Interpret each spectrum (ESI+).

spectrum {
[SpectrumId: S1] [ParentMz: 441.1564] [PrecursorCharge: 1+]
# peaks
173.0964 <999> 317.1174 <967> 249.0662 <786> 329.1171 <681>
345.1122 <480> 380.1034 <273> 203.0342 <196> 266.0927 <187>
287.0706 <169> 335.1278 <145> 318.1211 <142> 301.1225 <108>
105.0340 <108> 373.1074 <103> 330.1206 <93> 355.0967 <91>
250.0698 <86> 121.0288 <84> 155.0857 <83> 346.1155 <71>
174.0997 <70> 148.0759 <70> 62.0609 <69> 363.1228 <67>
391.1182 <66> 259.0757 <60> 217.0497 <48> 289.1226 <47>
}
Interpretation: Reads as calcium adduct ion (CaC16H30N2O8Na+). Estimated probability 0.59. It comes off at 2070 s.

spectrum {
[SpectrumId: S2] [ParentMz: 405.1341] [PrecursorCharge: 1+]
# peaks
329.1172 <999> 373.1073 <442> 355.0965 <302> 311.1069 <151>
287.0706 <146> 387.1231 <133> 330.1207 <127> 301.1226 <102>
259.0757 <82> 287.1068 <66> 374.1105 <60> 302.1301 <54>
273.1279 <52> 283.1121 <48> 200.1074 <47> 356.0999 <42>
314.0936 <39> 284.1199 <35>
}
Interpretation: Unassigned. It comes off at 2071 s.

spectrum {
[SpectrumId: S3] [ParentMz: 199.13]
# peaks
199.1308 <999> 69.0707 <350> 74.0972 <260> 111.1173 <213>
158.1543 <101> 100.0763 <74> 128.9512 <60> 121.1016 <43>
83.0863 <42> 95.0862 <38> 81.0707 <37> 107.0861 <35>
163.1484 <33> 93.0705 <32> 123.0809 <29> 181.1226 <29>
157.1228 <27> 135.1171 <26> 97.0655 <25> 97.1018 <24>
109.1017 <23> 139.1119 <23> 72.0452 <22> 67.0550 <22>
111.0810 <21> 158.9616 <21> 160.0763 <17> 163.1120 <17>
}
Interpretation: Small ions: 123.0809 C8H11O+. It comes off at 2073 s.

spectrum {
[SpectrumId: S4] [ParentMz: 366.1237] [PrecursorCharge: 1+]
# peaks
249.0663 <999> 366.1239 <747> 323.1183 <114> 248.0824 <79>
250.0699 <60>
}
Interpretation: Not annotated. It comes off at 2073 s.

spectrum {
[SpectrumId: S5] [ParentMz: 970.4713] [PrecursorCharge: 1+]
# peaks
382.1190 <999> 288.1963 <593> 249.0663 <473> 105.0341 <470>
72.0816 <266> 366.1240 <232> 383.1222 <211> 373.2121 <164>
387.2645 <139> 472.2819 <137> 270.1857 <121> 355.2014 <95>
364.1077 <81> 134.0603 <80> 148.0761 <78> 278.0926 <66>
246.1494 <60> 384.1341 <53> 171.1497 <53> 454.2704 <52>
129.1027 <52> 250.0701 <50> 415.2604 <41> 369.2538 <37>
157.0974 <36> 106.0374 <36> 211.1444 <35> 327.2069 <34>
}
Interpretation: Small ions: 171.1497 C9H19N2O+, 129.1027 C6H13N2O+. It comes off at 2076 s.

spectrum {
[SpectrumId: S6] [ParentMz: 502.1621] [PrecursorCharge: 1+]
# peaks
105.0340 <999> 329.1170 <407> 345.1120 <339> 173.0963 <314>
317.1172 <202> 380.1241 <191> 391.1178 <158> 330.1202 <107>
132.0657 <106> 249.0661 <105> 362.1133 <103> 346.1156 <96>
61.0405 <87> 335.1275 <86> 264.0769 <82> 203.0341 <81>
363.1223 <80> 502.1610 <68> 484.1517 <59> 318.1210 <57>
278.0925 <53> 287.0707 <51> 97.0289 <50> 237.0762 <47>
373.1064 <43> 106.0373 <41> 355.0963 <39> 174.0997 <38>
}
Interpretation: Small ions: 132.0657 C5H10NO3+. It comes off at 2077 s.

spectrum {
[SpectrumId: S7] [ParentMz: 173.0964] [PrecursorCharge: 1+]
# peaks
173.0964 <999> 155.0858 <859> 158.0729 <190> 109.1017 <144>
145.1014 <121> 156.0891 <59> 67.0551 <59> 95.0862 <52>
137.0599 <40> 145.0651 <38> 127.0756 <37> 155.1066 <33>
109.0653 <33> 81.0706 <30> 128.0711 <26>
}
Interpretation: Small ions: 155.0858 C12H11+, 145.1014 C11H13+, 109.1017 C8H13+, 95.0862 C7H11+. It comes off at 2080 s.

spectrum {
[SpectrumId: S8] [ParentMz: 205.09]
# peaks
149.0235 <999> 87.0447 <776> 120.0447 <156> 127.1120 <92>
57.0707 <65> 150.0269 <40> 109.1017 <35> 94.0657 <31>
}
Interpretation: Small ions: 127.1120 C8H15O+, 87.0447 C4H7O2+. It comes off at 2085 s.

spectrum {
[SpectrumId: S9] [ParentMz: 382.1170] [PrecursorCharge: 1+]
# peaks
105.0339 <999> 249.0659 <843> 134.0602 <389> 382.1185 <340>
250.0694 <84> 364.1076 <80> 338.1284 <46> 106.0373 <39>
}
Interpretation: Unknown. It comes off at 2086 s.

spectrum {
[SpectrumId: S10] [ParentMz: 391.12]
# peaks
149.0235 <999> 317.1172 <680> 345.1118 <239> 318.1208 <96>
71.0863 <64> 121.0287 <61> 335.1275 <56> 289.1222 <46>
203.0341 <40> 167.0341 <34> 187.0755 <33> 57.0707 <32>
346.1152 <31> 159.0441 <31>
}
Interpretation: Not annotated. It comes off at 2089 s.

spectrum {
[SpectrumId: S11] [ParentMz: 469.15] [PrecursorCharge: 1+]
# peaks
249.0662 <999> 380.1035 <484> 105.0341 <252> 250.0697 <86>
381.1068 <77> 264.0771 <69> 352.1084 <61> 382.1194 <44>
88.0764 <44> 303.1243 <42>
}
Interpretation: No confident match or formula. It comes off at 2092 s.

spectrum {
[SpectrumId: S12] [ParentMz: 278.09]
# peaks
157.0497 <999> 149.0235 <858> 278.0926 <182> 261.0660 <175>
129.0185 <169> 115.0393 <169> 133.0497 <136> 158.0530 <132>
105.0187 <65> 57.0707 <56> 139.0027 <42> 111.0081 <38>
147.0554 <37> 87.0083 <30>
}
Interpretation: Small ions: 157.0497 C7H9O4+, 133.0497 C5H9O4+, 129.0185 C5H5O4+, 115.0393 C5H7O3+, 105.0187 C3H5O4+. It comes off at 2094 s.

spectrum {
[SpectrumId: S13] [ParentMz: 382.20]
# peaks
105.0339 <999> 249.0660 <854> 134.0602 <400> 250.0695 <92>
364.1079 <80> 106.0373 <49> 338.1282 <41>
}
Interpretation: No annotation. It comes off at 2095 s.

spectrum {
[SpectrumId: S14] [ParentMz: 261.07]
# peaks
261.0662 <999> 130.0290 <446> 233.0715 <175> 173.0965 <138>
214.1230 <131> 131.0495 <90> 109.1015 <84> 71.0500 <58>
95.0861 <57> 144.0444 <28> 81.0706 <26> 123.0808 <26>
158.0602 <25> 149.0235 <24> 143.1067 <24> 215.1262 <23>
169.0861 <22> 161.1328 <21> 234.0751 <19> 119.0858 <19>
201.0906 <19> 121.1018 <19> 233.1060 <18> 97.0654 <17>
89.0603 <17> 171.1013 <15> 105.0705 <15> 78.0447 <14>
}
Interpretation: Small ions: 144.0444 C9H6NO+, 95.0861 C7H11+. It comes off at 2099 s.

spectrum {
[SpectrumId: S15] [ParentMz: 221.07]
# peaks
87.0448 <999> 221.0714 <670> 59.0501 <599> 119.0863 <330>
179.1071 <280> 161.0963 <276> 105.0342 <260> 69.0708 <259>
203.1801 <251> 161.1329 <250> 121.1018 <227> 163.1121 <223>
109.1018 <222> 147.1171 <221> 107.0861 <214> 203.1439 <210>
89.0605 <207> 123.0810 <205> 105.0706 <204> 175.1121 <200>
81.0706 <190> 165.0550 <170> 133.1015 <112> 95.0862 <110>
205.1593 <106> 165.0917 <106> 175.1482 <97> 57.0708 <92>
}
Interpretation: Small ions: 105.0706 C8H9+. It comes off at 2101 s.

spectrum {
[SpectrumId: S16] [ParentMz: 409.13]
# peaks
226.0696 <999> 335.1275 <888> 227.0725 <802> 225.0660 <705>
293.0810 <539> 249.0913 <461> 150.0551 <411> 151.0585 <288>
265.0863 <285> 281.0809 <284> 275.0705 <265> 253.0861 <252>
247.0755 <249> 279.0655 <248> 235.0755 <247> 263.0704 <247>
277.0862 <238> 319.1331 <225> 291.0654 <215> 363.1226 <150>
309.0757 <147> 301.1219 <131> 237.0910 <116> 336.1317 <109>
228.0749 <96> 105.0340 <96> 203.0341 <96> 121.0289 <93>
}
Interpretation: No confident match or formula. It comes off at 2101 s.

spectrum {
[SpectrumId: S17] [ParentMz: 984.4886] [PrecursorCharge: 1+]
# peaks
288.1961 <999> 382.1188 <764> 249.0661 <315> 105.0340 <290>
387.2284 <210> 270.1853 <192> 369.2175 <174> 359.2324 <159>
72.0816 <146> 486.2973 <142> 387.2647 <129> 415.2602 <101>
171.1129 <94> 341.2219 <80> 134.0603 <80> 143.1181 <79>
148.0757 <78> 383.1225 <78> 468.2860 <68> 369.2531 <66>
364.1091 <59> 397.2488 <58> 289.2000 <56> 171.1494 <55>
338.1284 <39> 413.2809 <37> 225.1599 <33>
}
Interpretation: Small ions: 171.1494 C9H19N2O+, 171.1129 C8H15N2O2+, 148.0757 C9H10NO+, 143.1181 C7H15N2O+. It comes off at 2102 s.

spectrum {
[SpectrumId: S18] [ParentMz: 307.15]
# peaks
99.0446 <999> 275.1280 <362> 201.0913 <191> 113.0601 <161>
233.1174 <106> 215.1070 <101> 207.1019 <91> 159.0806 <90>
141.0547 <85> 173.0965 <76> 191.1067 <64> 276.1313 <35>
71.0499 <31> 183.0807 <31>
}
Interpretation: Small ions: 141.0547 C7H9O3+, 113.0601 C6H9O2+, 99.0446 C5H7O2+. It comes off at 2103 s.

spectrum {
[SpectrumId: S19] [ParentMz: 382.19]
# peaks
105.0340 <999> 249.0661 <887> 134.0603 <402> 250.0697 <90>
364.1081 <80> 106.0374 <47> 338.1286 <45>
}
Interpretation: No confident match or formula. It comes off at 2104 s.

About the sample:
Species: Aspergillus terreus
Acquired on: Q Exactive
Study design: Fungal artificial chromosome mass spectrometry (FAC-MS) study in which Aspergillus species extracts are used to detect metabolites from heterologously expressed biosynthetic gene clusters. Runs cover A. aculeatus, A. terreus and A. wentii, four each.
Data set: FAC-MS A terreus
Tags: FAC-MS
